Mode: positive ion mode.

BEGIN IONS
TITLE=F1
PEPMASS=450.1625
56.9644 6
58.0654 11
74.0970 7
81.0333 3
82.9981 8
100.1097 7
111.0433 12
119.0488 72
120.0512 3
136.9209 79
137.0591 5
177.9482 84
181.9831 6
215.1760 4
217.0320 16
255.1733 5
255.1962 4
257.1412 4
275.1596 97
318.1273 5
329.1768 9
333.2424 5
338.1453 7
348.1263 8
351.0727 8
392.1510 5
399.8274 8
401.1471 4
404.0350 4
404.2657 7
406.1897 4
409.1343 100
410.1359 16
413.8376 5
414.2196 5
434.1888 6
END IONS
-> Low-mass fragments fit 74.0970 C4H12N+, 58.0654 C3H8N+.

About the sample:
Source: Homo sapiens
MS platform: 6545 Q-TOF LC/MS
Dataset: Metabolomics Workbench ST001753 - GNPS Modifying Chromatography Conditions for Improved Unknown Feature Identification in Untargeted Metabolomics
Tags: GNPS
MassIVE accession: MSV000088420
